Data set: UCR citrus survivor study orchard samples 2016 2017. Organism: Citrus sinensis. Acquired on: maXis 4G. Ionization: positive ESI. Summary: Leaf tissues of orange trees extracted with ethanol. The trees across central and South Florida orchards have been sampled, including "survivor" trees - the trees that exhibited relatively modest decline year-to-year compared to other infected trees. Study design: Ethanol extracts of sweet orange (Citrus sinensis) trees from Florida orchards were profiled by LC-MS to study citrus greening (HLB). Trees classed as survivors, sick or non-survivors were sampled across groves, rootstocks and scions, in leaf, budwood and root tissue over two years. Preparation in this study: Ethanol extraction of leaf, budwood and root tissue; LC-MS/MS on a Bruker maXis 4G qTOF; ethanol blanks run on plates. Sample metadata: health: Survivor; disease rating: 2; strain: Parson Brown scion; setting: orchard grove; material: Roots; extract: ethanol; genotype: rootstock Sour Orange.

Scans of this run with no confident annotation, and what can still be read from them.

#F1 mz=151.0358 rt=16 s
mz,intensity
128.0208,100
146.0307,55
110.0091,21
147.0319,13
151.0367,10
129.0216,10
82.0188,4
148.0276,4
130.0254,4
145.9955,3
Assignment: Likely magnesium adduct ion: MgC5H7N2O2+.

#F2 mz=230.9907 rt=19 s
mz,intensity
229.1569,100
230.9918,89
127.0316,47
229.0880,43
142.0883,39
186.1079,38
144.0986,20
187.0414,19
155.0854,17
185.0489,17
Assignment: Tentative composition C6H8KO7+. Another ion of the same compound would help confirm this.

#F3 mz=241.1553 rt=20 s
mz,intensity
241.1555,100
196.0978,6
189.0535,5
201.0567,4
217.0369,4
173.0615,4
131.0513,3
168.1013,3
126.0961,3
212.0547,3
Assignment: Tentative composition C12H21N2O3+. This spectrum alone may not be enough to confirm it.

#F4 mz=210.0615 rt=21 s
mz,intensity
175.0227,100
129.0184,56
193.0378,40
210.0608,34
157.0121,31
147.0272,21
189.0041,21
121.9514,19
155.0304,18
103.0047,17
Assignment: Tentative composition C6H12NO7+.

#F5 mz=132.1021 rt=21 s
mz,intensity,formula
132.1017,100,C6H14NO2+ (precursor)
86.0963,56,C5H12N+
87.1012,7,
108.0913,3,
116.0120,2,
Assignment: Likely formula C6H13NO2 ([M+H]+, ion C6H14NO2+).
Ranked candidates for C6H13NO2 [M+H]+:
- Leucine, CC(C)CC(N)C(=O)O (14%)
- none of these (86%)

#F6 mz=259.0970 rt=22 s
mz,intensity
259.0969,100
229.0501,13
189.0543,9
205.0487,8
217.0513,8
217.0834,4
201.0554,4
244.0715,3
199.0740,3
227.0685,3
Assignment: Ion formula C15H15O4+; adduct and structure open. This scan alone may not settle the call.

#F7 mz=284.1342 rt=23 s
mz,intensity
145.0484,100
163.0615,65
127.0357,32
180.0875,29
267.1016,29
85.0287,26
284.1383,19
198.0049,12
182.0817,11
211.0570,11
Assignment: Tentative composition C10H22NO8+. This scan alone may not settle the call.

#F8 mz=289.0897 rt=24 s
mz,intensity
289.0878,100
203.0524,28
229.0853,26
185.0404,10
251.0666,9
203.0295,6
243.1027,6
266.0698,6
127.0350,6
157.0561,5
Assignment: Neutral losses: C6H10O5 to 127.0350.
